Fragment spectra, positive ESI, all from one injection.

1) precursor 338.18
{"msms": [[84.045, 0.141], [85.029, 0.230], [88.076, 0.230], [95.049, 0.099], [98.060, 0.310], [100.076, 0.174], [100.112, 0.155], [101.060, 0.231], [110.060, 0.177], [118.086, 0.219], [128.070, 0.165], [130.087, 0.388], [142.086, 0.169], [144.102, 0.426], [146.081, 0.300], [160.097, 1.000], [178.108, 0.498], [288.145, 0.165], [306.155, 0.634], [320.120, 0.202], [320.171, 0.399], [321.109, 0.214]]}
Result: Small ions: 160.097 C7H14NO3+, 146.081 C6H12NO3+, 144.102 C7H14NO2+, 142.086 C7H12NO2+, 130.087 C6H12NO2+, 128.070 C6H10NO2+, 118.086 C5H12NO2+, 110.060 C6H8NO+, 101.060 C5H9O2+, 100.112 C6H14N+, 100.076 C5H10NO+, 98.060 C5H8NO+, 95.049 C6H7O+, 88.076 C4H10NO+, 85.029 C4H5O2+, 84.045 C4H6NO+. RT 1.1 min.

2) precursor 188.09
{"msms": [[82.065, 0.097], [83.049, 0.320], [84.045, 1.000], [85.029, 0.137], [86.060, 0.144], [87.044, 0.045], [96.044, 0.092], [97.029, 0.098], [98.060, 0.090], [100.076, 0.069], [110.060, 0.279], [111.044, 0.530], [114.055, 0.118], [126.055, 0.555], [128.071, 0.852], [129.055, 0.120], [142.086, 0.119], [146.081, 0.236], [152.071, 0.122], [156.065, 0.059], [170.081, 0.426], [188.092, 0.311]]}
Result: Small ions: 170.081 C8H12NO3+, 156.065 C7H10NO3+, 146.081 C6H12NO3+, 142.086 C7H12NO2+, 129.055 C6H9O3+, 128.071 C6H10NO2+, 126.055 C6H8NO2+, 114.055 C5H8NO2+, 111.044 C6H7O2+, 110.060 C6H8NO+, 100.076 C5H10NO+, 98.060 C5H8NO+, 97.029 C5H5O2+, 96.044 C5H6NO+, 86.060 C4H8NO+, 85.029 C4H5O2+, 84.045 C4H6NO+, 83.049 C5H7O+, 82.065 C5H8N+. RT 1.1 min.

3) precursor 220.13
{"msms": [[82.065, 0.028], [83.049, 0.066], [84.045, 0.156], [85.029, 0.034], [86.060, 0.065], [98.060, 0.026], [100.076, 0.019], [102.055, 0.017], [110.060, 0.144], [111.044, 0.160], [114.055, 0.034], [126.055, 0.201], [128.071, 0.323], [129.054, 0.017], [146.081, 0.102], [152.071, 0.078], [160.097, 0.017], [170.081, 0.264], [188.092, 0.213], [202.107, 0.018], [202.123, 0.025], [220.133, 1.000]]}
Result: Small ions: 160.097 C7H14NO3+, 146.081 C6H12NO3+, 129.054 C6H9O3+, 128.071 C6H10NO2+, 126.055 C6H8NO2+, 114.055 C5H8NO2+, 111.044 C6H7O2+, 110.060 C6H8NO+, 102.055 C4H8NO2+, 100.076 C5H10NO+, 98.060 C5H8NO+, 86.060 C4H8NO+, 85.029 C4H5O2+, 84.045 C4H6NO+, 83.049 C5H7O+, 82.065 C5H8N+. RT 1.2 min.

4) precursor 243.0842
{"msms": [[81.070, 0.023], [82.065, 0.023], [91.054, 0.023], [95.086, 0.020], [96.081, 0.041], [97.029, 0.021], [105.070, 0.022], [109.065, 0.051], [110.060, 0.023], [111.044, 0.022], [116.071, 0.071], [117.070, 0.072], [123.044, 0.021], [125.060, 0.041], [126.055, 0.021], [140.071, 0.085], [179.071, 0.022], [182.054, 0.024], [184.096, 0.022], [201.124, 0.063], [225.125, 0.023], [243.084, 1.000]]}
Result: Small ions: 140.071 C7H10NO2+, 126.055 C6H8NO2+, 117.070 C9H9+, 110.060 C6H8NO+, 105.070 C8H9+, 96.081 C6H10N+, 91.054 C7H7+, 82.065 C5H8N+, 81.070 C6H9+. RT 1.2 min.

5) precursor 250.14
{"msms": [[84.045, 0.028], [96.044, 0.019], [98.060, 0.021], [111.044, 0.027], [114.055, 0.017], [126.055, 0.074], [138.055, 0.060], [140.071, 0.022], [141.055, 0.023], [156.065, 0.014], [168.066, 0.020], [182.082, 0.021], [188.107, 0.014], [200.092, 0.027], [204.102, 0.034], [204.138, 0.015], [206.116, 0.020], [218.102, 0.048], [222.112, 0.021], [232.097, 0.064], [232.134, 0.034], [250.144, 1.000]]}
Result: Small ions: 156.065 C7H10NO3+, 141.055 C7H9O3+, 140.071 C7H10NO2+, 126.055 C6H8NO2+, 114.055 C5H8NO2+, 111.044 C6H7O2+, 98.060 C5H8NO+, 96.044 C5H6NO+, 84.045 C4H6NO+. RT 1.2 min.

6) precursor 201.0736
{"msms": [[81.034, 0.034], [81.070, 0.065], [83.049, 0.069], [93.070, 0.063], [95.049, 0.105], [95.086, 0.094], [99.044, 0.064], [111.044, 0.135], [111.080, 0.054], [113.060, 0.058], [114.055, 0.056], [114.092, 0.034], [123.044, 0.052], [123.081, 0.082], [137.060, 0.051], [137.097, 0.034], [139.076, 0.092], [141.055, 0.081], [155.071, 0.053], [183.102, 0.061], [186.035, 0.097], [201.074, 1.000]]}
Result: Unknown. RT 1.2 min.

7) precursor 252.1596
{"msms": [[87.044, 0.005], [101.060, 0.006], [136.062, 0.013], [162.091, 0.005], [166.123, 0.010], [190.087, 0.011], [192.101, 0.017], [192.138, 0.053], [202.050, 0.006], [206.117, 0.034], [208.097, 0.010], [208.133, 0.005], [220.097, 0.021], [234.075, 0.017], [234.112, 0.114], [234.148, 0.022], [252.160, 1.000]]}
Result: Small ions: 166.123 C10H16NO+, 101.060 C5H9O2+. RT 1.2 min.

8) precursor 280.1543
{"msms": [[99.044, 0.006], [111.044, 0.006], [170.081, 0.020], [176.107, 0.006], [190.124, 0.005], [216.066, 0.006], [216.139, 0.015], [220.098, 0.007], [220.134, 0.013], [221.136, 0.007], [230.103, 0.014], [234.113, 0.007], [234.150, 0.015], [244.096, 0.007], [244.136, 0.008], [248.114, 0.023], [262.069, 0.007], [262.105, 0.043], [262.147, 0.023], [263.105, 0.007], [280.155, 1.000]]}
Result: Small ions: 170.081 C8H12NO3+, 111.044 C6H7O2+, 99.044 C5H7O2+. RT 1.2 min.

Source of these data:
Source given for the study: environmental samples
Mass spectrometer: Q Exactive
Study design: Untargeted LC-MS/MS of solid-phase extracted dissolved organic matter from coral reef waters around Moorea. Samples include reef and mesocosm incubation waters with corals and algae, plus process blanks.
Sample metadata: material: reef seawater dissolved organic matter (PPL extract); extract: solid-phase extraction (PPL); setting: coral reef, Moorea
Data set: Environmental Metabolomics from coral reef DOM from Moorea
